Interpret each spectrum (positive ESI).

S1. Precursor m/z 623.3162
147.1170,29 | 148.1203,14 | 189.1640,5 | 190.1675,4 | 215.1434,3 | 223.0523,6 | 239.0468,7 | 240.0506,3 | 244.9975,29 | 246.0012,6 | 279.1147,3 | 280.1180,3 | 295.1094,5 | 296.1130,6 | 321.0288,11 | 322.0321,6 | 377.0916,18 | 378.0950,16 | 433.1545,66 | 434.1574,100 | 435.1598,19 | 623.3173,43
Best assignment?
Ion formula probably C33H51O7P2+. The selected precursor is its M+2 isotope peak. Confidence 0.54. It comes off at 36.8 min.

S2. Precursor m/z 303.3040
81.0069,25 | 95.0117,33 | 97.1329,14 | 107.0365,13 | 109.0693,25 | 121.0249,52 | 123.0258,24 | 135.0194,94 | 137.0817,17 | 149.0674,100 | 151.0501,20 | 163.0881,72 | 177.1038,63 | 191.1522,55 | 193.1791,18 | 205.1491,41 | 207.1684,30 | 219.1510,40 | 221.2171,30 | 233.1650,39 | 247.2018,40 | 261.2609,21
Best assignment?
Ion formula C22H39+; adduct and structure open. This scan alone may not settle the call. Much of the strong signal is not assigned to this ion. It comes off at 37.8 min.

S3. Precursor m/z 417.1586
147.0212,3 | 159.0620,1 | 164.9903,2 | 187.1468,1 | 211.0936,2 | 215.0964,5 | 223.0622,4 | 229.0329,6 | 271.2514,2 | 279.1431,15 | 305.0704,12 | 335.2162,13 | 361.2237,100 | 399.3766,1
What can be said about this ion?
Ion formula probably C19H31O6P2+. This scan alone may not settle the call. Much of the strong signal is not assigned to this ion. It comes off at 37.3 min.

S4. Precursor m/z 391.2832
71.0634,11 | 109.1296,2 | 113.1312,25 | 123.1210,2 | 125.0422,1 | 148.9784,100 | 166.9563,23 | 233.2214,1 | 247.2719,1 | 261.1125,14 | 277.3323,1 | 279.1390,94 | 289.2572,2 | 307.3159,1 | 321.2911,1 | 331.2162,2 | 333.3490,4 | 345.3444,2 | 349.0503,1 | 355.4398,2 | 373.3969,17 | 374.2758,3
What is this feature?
Ion formula probably C24H39O4+. This scan alone may not settle the call. Much of the strong signal is not assigned to this ion. It comes off at 37.6 min.

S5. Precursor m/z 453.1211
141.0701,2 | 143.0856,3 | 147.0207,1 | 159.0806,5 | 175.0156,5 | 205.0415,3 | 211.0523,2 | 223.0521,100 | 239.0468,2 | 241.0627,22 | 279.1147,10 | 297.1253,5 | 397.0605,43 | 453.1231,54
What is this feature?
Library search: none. Candidate ion formulas, none certain: C21H27O7P2+ (score 0.15, explains 100%). It comes off at 37.0 min.

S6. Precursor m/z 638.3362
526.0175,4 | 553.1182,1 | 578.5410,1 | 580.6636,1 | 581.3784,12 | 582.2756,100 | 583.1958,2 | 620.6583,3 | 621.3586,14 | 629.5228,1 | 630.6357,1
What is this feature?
Ion formula probably C33H54NO7P2+. Another ion of the same compound would help confirm this. Confidence 0.83. It comes off at 37.9 min.
Peak formulas, by exact mass: m/z 582.2756 C29H46NO7P2+ (C4H8 lost)

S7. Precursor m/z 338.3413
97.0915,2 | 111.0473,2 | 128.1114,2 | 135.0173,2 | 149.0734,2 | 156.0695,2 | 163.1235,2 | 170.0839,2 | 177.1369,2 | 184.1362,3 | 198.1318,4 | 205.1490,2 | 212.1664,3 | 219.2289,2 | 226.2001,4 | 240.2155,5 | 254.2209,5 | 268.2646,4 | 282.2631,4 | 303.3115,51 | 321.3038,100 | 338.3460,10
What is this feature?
Ion formula probably C22H44NO+. It comes off at 37.4 min.

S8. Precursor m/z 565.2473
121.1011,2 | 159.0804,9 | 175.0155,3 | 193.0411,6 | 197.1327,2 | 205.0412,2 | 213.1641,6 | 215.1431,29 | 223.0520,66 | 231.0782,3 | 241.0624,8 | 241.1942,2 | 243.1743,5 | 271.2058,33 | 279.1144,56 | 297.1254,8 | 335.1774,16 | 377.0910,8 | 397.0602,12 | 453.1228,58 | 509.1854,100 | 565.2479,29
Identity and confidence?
Ion formula probably C29H43O7P2+. Confidence 0.58. It comes off at 36.8 min.
Peak formulas, by exact mass: m/z 565.2479 C29H43O7P2+ precursor; m/z 509.1854 C25H35O7P2+ (C4H8 lost); m/z 453.1228 C21H27O7P2+; m/z 397.0602 C17H19O7P2+; m/z 377.0910 C15H23O7P2+; m/z 335.1774 C19H28O3P+; m/z 297.1254 C15H22O4P+; m/z 279.1144 C15H20O3P+; m/z 271.2058 C19H27O+; m/z 243.1743 C17H23O+; m/z 241.0624 C11H14O4P+; m/z 223.0520 C11H12O3P+; m/z 215.1431 C15H19O+; m/z 213.1641 C16H21+; m/z 159.0804 C11H11O+

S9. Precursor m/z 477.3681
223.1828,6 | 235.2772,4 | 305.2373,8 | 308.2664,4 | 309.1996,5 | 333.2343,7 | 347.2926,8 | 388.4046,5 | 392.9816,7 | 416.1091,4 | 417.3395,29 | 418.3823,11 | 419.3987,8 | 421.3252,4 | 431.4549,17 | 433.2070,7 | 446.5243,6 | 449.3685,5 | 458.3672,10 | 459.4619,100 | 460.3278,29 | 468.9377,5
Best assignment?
Ion formula probably C28H49N2O4+. This scan alone may not settle the call. It comes off at 37.9 min.

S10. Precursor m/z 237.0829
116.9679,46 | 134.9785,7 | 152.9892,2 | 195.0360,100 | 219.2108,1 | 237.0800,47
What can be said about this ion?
Likely calcium adduct ion: CaC8H21O3S+. Confidence 0.93. It comes off at 38.1 min.

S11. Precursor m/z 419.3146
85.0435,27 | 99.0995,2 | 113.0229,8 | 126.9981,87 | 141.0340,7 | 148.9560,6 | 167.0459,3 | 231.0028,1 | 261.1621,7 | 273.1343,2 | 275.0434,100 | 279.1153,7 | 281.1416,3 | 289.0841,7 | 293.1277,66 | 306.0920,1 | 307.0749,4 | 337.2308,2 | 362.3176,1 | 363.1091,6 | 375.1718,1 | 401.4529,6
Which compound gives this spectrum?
Ion formula C26H43O4+; adduct and structure open. This scan alone may not settle the call. Much of the strong signal is not assigned to this ion. It comes off at 37.5 min.

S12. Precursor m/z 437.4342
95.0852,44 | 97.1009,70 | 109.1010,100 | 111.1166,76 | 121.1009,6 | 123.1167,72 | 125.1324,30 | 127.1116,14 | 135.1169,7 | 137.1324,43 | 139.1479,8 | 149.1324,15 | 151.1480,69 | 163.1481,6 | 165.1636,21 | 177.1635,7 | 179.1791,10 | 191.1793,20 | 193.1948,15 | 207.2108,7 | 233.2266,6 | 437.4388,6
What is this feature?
Likely formula C29H56O2 ([M+H]+, ion C29H57O2+). Confidence 0.86. It comes off at 38.1 min.
Peak formulas, by exact mass: m/z 437.4388 C29H57O2+ precursor; m/z 233.2266 C17H29+; m/z 207.2108 C15H27+; m/z 193.1948 C14H25+; m/z 191.1793 C14H23+; m/z 179.1791 C13H23+; m/z 177.1635 C13H21+; m/z 165.1636 C12H21+; m/z 163.1481 C12H19+; m/z 151.1480 C11H19+; m/z 149.1324 C11H17+; m/z 139.1479 C10H19+; m/z 137.1324 C10H17+; m/z 135.1169 C10H15+; m/z 127.1116 C8H15O+; m/z 125.1324 C9H17+; m/z 123.1167 C9H15+; m/z 121.1009 C9H13+; m/z 111.1166 C8H15+; m/z 109.1010 C8H13+; m/z 97.1009 C7H13+; m/z 95.0852 C7H11+

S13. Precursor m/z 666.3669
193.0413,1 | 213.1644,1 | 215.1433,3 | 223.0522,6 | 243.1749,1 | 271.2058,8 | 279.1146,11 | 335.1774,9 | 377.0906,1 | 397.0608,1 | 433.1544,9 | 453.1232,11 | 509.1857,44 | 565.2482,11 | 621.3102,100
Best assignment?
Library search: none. Candidate ion formulas, none certain: C35H58NO7P2+ (score 0.39, explains 100%). Neutral losses: C2H7N to 621.3102. It comes off at 36.9 min.

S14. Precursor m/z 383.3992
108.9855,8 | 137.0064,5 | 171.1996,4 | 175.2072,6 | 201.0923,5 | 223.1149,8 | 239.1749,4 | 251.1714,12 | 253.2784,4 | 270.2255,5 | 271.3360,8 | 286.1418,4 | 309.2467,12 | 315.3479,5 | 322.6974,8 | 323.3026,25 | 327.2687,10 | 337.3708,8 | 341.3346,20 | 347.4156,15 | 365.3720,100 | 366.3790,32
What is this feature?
Ion formula probably C24H51N2O+. This scan alone may not settle the call. It comes off at 37.7 min.

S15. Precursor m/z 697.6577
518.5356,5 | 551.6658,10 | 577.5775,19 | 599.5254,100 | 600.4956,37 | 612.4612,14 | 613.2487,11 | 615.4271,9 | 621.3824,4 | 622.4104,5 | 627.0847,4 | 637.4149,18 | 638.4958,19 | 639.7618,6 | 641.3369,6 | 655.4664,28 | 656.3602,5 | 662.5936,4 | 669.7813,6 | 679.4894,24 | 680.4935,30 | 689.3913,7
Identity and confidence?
Ion formula C44H86N2NaO2+; adduct and structure open. Another ion of the same compound would help confirm this. Much of the strong signal is not assigned to this ion. It comes off at 37.8 min.

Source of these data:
Organism or sample type: Homo sapiens
Mass spectrometer: LTQ Orbitrap Velos
Treatment: MERS-CoV expressing RFP infection
Material: Calu-3 2B4 cells
Time: 18 hours
Method: lipidomics, positive mode
Data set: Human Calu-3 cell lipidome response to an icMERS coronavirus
